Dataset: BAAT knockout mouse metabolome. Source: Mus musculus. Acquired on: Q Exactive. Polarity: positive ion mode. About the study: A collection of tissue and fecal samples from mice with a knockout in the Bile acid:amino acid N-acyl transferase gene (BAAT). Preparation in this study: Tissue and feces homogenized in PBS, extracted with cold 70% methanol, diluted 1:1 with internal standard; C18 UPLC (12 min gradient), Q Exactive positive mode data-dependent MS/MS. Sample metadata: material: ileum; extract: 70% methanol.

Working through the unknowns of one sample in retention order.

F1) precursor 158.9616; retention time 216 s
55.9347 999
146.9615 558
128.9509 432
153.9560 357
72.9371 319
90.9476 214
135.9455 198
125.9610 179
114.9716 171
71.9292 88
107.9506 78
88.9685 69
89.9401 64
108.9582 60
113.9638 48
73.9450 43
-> Likely inorganic or metal-containing ion. Estimated probability 0.80.

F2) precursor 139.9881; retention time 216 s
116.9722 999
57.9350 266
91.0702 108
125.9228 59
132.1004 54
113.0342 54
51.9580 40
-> Likely inorganic or metal-containing ion. Estimated probability 0.65.

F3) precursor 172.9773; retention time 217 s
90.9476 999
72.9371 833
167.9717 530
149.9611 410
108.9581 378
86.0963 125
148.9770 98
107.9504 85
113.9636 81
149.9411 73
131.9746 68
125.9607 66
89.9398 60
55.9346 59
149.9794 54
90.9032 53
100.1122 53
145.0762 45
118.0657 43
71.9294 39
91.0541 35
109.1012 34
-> Likely inorganic or metal-containing ion. Estimated probability 0.80.

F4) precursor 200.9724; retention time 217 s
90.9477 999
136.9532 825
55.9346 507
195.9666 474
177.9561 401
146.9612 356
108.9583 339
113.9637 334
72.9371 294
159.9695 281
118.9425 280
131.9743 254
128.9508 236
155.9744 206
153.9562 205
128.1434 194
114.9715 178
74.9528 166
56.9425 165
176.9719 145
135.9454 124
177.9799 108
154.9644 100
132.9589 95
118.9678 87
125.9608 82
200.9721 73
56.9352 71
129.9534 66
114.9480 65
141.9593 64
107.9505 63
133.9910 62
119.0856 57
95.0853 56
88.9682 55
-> Likely inorganic or metal-containing ion. Estimated probability 0.80.

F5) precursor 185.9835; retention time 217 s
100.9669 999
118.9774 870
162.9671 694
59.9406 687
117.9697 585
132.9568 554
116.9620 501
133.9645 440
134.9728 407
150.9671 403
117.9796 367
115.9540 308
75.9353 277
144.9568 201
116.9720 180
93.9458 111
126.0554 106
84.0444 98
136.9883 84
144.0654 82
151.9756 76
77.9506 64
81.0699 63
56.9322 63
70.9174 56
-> Likely inorganic or metal-containing ion. Estimated probability 0.80.

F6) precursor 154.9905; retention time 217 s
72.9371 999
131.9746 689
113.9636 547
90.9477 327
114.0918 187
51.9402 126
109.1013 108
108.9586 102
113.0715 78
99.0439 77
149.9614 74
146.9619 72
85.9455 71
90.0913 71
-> Likely inorganic or metal-containing ion. Estimated probability 0.80.

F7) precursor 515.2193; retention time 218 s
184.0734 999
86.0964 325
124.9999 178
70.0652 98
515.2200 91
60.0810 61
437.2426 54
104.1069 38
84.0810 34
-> Fragments with one fitting formula: 86.0964 C5H12N+, 70.0652 C4H8N+, 60.0810 C3H10N+. No confident formula. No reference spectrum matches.

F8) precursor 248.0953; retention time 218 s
248.0952 999 C10H18NO4S+ (precursor)
99.0263 583 C5H7S+
170.0634 443 C8H12NOS+ (C2H6O3 lost)
132.0114 395 C4H6NO2S+
159.0474 373 C7H11O2S+ (C3H7NO2 lost)
231.0687 265 C10H15O4S+ (NH3 lost)
85.0106 249 C4H5S+
112.0755 205 C6H10NO+
67.0542 184 C5H7+
127.0214 159 C6H7OS+
95.0489 146 C6H7O+
58.9952 139 C2H3S+
69.0699 128 C5H9+
86.0058 125 C3H4NS+
136.0614 124 C4H10NO4+
86.9899 115 C3H3OS+
153.0363 84 C8H9OS+ (C2H9NO3 lost)
167.0198 66
82.0568 62
85.0650 62 C5H9O+
67.0579 62
-> Best ion formula, uncertain: C10H18NO4S+. Estimated probability 0.76.
Candidates for C10H17NO4S [M+H]+, with the chance of each: C=CC(C)(O)CSCC(NC(C)=O)C(=O)O: 0.08 | CC(=O)NC(CSCC(C)=CCO)C(=O)O: 0.04 | CC(=O)NC(CSCC=C(C)CO)C(=O)O: 0.04 | none of these: 0.84

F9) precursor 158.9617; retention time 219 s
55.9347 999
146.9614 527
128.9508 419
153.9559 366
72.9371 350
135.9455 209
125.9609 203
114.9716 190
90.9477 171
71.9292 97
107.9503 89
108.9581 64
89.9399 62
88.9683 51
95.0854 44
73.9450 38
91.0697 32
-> Likely inorganic or metal-containing ion. Estimated probability 0.80.

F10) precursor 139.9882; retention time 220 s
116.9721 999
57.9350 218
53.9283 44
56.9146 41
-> Likely inorganic or metal-containing ion. Estimated probability 0.65.

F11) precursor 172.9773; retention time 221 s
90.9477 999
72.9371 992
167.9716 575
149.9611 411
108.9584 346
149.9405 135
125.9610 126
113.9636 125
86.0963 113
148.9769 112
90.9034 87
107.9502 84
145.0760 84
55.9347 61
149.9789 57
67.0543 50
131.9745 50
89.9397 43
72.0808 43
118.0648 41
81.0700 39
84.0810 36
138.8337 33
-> Likely inorganic or metal-containing ion. Estimated probability 0.80.

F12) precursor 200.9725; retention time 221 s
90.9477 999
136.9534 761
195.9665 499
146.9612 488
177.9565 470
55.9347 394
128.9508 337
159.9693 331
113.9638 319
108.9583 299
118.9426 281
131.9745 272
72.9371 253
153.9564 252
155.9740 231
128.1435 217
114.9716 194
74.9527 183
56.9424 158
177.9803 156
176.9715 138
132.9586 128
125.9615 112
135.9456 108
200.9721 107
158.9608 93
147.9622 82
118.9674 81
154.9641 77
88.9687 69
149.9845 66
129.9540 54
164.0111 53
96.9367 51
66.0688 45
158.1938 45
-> Likely inorganic or metal-containing ion. Estimated probability 0.80.

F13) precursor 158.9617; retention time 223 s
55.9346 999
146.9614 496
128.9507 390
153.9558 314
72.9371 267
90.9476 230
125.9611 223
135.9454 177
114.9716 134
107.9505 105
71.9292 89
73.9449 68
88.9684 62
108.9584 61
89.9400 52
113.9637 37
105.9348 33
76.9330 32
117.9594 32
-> Likely inorganic or metal-containing ion. Estimated probability 0.80.

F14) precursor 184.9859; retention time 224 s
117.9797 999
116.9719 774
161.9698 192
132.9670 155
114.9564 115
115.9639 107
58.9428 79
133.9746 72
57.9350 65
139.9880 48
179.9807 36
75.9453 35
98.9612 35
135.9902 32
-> Likely inorganic or metal-containing ion. Estimated probability 0.80.

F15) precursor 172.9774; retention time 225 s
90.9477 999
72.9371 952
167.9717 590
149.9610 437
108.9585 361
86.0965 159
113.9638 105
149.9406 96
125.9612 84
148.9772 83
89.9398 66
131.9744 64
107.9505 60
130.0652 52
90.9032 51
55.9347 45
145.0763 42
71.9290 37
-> Likely inorganic or metal-containing ion. Estimated probability 0.80.

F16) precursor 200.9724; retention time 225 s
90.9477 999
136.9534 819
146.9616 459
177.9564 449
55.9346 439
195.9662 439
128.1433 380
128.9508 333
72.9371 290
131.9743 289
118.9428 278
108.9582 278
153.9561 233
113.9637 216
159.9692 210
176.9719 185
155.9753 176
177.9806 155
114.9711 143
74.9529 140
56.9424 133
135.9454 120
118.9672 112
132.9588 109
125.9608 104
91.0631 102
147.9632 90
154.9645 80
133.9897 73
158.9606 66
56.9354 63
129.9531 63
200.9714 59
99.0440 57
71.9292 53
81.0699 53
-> Likely inorganic or metal-containing ion. Estimated probability 0.80.
